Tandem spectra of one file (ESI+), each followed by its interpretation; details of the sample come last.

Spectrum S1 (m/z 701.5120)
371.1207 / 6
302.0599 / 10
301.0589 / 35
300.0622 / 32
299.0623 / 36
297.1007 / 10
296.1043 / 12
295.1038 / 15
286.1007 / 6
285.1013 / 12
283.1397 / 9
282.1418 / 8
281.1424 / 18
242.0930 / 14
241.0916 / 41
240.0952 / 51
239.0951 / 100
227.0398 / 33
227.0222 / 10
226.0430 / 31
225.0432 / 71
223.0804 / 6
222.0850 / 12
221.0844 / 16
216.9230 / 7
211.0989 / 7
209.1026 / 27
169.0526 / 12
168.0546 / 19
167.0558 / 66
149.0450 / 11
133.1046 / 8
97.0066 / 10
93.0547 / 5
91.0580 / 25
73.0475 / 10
The ion is C41H74KO6+. Another ion of the same compound would help confirm this. Much of the strong signal is not assigned to this ion. The spectrum may be mixed. Retention time: 13.7 min. Collision energy 27.5.

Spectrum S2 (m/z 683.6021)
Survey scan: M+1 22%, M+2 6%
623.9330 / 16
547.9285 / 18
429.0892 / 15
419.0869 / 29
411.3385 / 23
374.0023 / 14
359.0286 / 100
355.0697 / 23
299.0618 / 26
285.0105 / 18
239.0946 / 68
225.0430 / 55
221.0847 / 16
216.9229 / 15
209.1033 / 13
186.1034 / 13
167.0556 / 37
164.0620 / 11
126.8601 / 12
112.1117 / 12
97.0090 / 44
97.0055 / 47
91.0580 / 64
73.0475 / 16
Likely siloxane background ion. Retention time: 13.7 min. Collision energy 27.5.

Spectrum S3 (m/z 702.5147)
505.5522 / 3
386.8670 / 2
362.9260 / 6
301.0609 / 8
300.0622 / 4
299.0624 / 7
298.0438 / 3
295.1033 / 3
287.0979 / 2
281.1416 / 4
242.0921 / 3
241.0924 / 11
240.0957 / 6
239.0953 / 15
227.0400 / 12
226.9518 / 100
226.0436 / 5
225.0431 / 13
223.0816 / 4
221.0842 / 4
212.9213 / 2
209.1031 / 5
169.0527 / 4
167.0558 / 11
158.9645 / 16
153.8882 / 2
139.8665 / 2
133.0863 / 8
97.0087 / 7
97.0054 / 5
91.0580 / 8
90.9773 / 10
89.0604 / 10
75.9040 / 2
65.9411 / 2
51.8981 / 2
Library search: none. No confident formula. Small ions: 133.0863 C6H13O3+, 89.0604 C4H9O2+. The spectrum may be mixed. Retention time: 13.8 min. Collision energy 27.5.

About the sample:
Sample origin: Homo sapiens
Mass spectrometer: Thermo Q Exactive Orbitrap
Preparation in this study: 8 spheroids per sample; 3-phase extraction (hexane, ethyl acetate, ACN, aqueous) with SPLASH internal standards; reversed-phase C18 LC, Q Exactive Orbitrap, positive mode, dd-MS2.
Time: day 19
Extract: hexane phase
Material: Adipocyte spheroids
Method: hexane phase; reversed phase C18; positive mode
Strain: TERT-hWA
Treatment: adipogenic differentiation cocktail
Project: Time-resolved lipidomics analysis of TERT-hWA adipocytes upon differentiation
